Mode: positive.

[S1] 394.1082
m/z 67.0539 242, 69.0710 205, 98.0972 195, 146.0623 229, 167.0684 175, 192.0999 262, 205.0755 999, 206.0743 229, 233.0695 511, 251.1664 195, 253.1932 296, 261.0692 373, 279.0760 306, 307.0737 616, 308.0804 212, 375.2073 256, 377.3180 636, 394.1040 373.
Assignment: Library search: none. No confident formula. Fragments with one fitting formula: 98.0972 C6H12N+, 67.0539 C5H7+. Retention 5.3 min.

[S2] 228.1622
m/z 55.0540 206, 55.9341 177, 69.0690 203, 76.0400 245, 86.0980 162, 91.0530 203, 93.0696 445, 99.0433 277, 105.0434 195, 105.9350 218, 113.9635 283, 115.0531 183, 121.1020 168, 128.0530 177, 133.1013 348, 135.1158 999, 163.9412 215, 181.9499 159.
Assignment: Best ion formula, uncertain: C12H22NO3+. Retention 5.4 min.

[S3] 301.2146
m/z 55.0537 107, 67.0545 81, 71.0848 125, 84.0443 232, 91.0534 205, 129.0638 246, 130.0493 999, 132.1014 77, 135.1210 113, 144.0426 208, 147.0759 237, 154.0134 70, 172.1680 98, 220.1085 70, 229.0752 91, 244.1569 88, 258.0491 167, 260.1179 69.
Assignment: [M+H]+ of C15H28N2O4; a weak lead is Gln-C10:0, CCCCCCCCCC(=O)NC(CCC(N)=O)C(=O)O or something close to it. Likely class: Carboxylic acids and derivatives. Retention 5.4 min.
Chance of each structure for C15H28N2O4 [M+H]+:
Gln-C10:0, CCCCCCCCCC(=O)NC(CCC(N)=O)C(=O)O: 0.22
other: 0.78
Peak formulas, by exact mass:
m/z 55.0537 C4H7+
m/z 67.0545 C5H7+
m/z 71.0848 C5H11+
m/z 84.0443 C4H6NO+
m/z 91.0534 C7H7+
m/z 130.0493 C5H8NO3+
m/z 132.1014 C6H14NO2+
m/z 147.0759 C5H11N2O3+
m/z 172.1680 C10H22NO+

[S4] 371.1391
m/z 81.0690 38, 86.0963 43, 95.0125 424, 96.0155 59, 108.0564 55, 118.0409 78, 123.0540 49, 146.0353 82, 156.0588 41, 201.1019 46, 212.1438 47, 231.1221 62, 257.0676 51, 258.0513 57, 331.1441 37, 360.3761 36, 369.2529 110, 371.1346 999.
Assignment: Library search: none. Tentative formulas, best first: C18H19N4O5+ (score 0.16, explains 76%). Fragments with one fitting formula: 95.0125 C5H3O2+, 86.0963 C5H12N+. Retention 5.5 min.

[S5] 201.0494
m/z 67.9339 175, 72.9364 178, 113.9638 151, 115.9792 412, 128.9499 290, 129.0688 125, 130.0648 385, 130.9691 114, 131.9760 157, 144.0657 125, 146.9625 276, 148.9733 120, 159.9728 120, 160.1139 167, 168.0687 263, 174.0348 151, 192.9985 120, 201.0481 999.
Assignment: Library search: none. No confident formula. Retention 5.6 min.

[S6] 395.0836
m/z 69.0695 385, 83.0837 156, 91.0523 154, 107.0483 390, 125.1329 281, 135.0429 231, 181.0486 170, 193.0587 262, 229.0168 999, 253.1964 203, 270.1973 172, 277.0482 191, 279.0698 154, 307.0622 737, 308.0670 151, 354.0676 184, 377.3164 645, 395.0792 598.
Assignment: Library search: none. No confident formula. Fragments with one fitting formula: 125.1329 C9H17+, 69.0695 C5H9+. Retention 5.6 min.

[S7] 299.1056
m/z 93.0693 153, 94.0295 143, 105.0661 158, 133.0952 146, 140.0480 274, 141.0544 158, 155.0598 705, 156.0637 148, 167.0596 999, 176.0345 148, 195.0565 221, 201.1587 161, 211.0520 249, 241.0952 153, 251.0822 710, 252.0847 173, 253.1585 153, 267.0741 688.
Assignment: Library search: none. Tentative formulas, best first: C16H15N2O4+ (score 0.63, explains 63%). If right, neutral C16H14N2O4, [M+H]+. Under C16H15N2O4+: fragment formulas: 267.0741 C15H11N2O3+, 251.0822 C15H11N2O2+, 241.0952 C14H13N2O2+, 176.0345 C9H6NO3+, 167.0596 C11H7N2+, 155.0598 C10H7N2+, 141.0544 C7H9O3+, 140.0480 C10H6N+, 94.0295 C5H4NO+, 93.0693 C7H9+. Precursor loses C5H8O4 to 167.0596. Retention 5.7 min.

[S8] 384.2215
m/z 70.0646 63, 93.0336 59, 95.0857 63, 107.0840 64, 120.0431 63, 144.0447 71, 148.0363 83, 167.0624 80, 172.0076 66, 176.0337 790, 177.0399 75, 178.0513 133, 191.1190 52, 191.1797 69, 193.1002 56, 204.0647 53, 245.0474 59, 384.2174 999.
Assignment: Best ion formula, uncertain: C23H30NO4+. Retention 5.7 min.
Peak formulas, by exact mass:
m/z 70.0646 C4H8N+
m/z 93.0336 C6H5O+
m/z 95.0857 C7H11+
m/z 120.0431 C7H6NO+
m/z 144.0447 C9H6NO+
m/z 176.0337 C9H6NO3+
m/z 191.1797 C14H23+
m/z 193.1002 C15H13+
m/z 204.0647 C11H10NO3+
m/z 384.2174 C23H30NO4+ (precursor)

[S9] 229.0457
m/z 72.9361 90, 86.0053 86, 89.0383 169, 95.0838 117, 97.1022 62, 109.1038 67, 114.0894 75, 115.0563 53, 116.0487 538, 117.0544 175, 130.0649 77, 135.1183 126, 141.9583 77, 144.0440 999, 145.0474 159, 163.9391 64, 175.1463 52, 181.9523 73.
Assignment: Tentatively Indothiazinone, O=C(c1nccs1)c1c[nH]c2ccccc12 (C12H8N2OS, [M+H]+). Retention 5.7 min.
Chance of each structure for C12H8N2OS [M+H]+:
Indothiazinone, O=C(c1nccs1)c1c[nH]c2ccccc12: 0.68
other: 0.32
Peak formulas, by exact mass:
m/z 86.0053 C3H4NS+
m/z 89.0383 C7H5+
m/z 116.0487 C8H6N+
m/z 130.0649 C9H8N+
m/z 144.0440 C9H6NO+

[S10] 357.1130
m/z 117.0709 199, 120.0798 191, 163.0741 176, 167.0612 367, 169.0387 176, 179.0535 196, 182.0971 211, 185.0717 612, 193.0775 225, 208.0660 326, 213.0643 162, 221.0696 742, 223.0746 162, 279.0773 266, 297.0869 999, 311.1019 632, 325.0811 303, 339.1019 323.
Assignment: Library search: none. No confident formula. Precursor loses CH2O2 to 311.1019, C2H4O2 to 297.0869. Retention 5.8 min.

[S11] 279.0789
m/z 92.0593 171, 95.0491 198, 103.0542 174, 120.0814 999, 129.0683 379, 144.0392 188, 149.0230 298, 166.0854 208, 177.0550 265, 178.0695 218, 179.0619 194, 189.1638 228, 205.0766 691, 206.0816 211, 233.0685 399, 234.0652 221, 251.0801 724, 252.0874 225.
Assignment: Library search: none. No confident formula. Precursor loses CO to 251.0801, C2H2O3 to 205.0766. Fragments with one fitting formula: 120.0814 C8H10N+, 103.0542 C8H7+. Commonly read as 120.0814 (phenylalanine immonium), though other structures fit. Retention 5.9 min.

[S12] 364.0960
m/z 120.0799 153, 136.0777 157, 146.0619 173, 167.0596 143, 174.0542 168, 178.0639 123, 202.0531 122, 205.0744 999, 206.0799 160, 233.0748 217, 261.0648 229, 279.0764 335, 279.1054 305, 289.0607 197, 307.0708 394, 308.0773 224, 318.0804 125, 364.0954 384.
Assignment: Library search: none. No confident formula. Precursor loses C2H5NO2 to 289.0607. Fragments with one fitting formula: 120.0799 C8H10N+. Commonly read as 120.0799 (phenylalanine immonium), though other structures fit. Retention 5.9 min.

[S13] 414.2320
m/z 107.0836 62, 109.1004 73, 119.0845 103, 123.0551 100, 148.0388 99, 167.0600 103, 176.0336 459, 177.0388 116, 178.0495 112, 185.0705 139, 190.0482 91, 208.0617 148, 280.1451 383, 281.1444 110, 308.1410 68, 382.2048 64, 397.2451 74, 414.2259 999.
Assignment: Likely formula C24H31NO5 ([M+H]+, ion C24H32NO5+). This scan alone may not settle the call. Retention 6.1 min.
Peak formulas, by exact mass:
m/z 109.1004 C8H13+
m/z 119.0845 C9H11+
m/z 148.0388 C8H6NO2+
m/z 176.0336 C9H6NO3+
m/z 178.0495 C9H8NO3+
m/z 190.0482 C10H8NO3+
m/z 280.1451 C19H20O2+•
m/z 308.1410 C20H20O3+•
m/z 414.2259 C24H32NO5+ (precursor)

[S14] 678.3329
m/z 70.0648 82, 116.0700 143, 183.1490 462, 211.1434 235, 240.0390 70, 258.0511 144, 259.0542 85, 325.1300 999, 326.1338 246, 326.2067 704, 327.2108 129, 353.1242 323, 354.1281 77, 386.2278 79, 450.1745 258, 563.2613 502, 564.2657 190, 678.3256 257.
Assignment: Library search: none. No confident formula. Fragments with one fitting formula: 116.0700 C5H10NO2+, 70.0648 C4H8N+. Retention 6.2 min.

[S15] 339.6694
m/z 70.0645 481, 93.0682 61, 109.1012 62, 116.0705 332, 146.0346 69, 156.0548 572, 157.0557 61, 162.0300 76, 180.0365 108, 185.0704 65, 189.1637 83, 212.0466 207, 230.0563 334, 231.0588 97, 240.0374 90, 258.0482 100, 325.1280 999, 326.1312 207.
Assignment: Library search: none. No confident formula. Fragments with one fitting formula: 116.0705 C5H10NO2+, 109.1012 C8H13+, 70.0645 C4H8N+. Commonly read as 70.0645 (proline immonium), though other structures fit. Retention 6.2 min.

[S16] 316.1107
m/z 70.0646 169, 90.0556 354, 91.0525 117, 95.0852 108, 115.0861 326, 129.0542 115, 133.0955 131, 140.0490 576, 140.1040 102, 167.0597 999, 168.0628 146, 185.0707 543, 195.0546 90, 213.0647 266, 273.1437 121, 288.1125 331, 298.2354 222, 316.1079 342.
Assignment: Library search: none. No confident formula. Precursor loses CO to 288.1125. Fragments with one fitting formula: 115.0861 C5H11N2O+, 95.0852 C7H11+, 90.0556 C3H8NO2+, 70.0646 C4H8N+. Commonly read as 70.0646 (proline immonium), though other structures fit. Retention 6.3 min.

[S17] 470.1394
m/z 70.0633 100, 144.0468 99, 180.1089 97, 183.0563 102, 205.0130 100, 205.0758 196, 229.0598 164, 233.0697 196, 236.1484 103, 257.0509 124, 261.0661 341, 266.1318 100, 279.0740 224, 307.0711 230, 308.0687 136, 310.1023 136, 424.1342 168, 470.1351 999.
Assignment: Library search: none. Tentative formulas, best first: C21H25N3NaO6S+ (score 0.14, explains 86%); C23H24N3O6S+ (score 0.10, explains 92%). Retention 6.4 min.

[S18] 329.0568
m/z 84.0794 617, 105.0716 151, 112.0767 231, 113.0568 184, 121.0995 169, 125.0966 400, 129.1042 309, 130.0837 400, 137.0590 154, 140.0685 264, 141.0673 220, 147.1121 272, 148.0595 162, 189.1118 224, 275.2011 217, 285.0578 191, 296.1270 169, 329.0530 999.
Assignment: Best ion formula, uncertain: C17H10N2NaO4+. Another ion of the same compound would help confirm this. Some main peaks are unassigned, so the spectrum may be mixed. Retention 6.4 min.

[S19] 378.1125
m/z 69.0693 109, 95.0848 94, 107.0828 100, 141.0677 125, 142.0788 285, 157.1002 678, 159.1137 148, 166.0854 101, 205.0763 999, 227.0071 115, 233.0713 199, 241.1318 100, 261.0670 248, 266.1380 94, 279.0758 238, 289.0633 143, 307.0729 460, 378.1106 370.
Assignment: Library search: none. No confident formula. Fragments with one fitting formula: 157.1002 C12H13+, 95.0848 C7H11+, 69.0693 C5H9+. Retention 6.5 min.

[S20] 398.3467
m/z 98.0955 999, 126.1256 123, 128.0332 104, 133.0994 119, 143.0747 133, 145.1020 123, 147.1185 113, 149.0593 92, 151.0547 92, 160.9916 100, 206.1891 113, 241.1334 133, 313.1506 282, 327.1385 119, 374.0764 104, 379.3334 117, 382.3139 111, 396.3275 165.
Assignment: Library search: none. Tentative formulas, best first: C27H44NO+ (score 0.41, explains 32%). Fragments with one fitting formula: 145.1020 C11H13+, 98.0955 C6H12N+. Retention 6.6 min.

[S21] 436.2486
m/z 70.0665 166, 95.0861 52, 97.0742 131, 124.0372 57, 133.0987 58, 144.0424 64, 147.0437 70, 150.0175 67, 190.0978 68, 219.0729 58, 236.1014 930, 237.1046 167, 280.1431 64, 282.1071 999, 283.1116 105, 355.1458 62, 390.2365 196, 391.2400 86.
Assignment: Best ion formula, uncertain: C25H35NNaO4+. Another ion of the same compound would help confirm this. Retention 6.7 min.

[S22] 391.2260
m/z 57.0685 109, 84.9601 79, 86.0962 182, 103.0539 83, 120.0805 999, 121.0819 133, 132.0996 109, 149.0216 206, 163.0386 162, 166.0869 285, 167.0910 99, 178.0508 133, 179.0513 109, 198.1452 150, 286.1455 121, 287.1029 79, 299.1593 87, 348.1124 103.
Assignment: Best ion formula, uncertain: C21H31N2O5+. Likely class: Carboxylic acids and derivatives. Retention 6.7 min.
Peak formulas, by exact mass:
m/z 86.0962 C5H12N+
m/z 103.0539 C8H7+
m/z 120.0805 C8H10N+
m/z 163.0386 C9H7O3+
m/z 166.0869 C9H12NO2+
m/z 286.1455 C20H18N2+•
m/z 299.1593 C14H23N2O5+

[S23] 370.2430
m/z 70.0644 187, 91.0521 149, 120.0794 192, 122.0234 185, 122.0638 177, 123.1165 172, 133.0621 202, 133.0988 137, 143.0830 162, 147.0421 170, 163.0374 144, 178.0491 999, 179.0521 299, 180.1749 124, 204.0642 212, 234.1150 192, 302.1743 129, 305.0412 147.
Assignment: The ion is C23H32NO3+. This scan alone may not settle the call. Retention 6.7 min.

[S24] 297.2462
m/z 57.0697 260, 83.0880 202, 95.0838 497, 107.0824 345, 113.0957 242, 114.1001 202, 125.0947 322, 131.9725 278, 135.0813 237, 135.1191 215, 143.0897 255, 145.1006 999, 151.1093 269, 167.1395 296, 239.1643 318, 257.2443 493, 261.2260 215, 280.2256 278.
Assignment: Best ion formula, uncertain: C18H33O3+. Some main peaks are unassigned, so the spectrum may be mixed. Retention 6.8 min.

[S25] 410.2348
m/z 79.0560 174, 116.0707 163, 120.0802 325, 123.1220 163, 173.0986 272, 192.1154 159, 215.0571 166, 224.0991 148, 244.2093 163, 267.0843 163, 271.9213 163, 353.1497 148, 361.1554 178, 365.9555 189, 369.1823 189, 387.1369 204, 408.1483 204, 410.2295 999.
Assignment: Best ion formula, uncertain: C23H33NNaO4+. Another ion of the same compound would help confirm this. Some main peaks are unassigned, so the spectrum may be mixed. Retention 6.9 min.

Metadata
MS platform: Xevo G2 Q-Tof
Run type: medium control
Data set: Stachybotrys at
Keywords: spirolactans
